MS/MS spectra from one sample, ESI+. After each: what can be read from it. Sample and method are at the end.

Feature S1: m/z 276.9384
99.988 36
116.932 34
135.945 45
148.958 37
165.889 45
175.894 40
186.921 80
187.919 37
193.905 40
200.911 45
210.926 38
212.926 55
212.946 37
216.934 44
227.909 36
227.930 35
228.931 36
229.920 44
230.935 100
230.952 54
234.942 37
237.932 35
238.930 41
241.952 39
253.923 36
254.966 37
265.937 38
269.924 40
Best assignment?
Reads as inorganic or metal-containing ion. Observed at 13.4 min.

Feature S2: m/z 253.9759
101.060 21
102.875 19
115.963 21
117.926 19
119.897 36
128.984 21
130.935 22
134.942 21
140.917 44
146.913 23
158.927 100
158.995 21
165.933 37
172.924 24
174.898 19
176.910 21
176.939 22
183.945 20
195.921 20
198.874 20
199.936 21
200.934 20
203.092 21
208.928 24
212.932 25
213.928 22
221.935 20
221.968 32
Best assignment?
Reads as inorganic or metal-containing ion. Observed at 13.4 min.

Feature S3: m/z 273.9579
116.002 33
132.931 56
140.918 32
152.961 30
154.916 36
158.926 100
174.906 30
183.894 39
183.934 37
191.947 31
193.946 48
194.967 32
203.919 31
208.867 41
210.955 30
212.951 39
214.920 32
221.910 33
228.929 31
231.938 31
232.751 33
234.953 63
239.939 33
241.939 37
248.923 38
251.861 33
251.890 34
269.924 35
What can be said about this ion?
Reads as inorganic or metal-containing ion. Observed at 13.5 min.

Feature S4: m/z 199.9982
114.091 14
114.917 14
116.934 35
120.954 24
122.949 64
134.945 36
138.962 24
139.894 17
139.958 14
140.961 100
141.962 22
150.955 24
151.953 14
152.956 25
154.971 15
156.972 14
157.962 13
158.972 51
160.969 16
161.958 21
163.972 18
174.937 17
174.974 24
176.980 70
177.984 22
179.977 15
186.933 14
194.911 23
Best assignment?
Reads as inorganic or metal-containing ion. Observed at 13.4 min.

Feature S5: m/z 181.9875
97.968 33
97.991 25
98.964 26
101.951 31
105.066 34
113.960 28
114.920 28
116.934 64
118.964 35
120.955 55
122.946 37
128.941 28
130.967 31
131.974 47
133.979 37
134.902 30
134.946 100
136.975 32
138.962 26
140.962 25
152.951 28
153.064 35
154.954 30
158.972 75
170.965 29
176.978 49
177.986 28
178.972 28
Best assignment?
Reads as inorganic or metal-containing ion. Observed at 13.4 min.

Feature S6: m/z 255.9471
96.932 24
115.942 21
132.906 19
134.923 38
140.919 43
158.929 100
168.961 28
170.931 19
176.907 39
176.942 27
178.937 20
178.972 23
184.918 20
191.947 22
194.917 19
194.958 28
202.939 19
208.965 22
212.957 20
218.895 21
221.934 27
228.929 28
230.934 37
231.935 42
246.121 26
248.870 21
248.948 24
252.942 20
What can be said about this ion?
Reads as inorganic or metal-containing ion. Observed at 13.4 min.

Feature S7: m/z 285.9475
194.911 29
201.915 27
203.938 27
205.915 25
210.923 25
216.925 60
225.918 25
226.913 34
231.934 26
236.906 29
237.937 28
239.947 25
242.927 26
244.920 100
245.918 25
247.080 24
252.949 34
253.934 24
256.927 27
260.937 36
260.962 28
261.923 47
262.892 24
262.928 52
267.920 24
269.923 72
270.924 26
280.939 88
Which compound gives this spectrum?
Reads as inorganic or metal-containing ion. Observed at 13.4 min.

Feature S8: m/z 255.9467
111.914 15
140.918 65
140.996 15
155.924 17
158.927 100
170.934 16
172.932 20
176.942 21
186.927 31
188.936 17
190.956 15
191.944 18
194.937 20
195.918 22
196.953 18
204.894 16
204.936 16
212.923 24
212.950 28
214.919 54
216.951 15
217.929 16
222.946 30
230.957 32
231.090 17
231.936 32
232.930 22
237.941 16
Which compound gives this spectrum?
Reads as inorganic or metal-containing ion. Observed at 13.3 min.

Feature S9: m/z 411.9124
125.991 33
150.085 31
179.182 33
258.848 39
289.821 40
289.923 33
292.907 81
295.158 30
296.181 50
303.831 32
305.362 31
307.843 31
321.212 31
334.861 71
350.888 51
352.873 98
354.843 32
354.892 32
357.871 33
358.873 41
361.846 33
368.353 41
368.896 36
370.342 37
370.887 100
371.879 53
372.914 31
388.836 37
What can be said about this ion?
Reads as inorganic or metal-containing ion. Observed at 13.5 min.

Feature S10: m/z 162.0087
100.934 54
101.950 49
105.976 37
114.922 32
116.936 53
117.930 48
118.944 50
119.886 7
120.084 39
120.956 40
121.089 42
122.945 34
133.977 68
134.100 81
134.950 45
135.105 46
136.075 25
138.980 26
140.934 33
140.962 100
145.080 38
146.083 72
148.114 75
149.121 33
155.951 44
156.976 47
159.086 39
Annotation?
Reads as inorganic or metal-containing ion. Observed at 13.3 min.

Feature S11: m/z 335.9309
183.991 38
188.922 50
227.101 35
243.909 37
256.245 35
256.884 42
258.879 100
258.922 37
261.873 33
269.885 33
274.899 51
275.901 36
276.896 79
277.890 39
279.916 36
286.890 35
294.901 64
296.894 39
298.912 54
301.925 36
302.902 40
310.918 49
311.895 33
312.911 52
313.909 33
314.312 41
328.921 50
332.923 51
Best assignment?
Reads as inorganic or metal-containing ion. Observed at 13.4 min.

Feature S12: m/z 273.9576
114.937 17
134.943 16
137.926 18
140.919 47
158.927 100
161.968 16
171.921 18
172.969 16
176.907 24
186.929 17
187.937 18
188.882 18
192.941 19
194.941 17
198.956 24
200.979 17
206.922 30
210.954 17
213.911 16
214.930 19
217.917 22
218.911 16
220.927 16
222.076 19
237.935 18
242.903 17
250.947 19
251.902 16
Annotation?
Reads as inorganic or metal-containing ion. Observed at 13.3 min.

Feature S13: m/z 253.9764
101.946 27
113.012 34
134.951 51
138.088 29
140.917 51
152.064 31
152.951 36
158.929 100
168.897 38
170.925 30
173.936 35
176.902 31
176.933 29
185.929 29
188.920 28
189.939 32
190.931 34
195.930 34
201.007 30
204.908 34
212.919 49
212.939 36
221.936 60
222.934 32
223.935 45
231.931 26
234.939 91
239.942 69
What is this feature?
Reads as inorganic or metal-containing ion. Observed at 13.5 min.

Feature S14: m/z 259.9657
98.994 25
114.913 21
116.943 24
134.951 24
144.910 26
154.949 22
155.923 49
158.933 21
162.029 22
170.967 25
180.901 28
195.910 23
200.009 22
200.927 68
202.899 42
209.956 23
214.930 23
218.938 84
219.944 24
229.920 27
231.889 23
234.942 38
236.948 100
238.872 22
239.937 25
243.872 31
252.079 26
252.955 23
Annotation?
Reads as inorganic or metal-containing ion. Observed at 13.5 min.

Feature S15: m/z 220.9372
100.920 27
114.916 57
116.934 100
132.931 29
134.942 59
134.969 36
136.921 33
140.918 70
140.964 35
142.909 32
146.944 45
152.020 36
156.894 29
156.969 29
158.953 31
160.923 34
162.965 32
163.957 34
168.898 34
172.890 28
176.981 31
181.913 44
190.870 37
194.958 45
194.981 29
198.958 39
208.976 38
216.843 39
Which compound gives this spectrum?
Reads as inorganic or metal-containing ion. Observed at 13.3 min.

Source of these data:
Sample origin: Homo sapiens
MS platform: maXis
Study design: Mucus samples from cystic fibrosis patients (paired lung and sinus), non-CF sinusitis patients and healthy controls were profiled by LC-MS/MS. The design allows comparing sample site (lung vs sinus) within patients.
Preparation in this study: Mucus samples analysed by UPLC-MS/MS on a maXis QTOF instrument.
Material: lung mucus (sputum)
Dataset: CF sinusitis samples
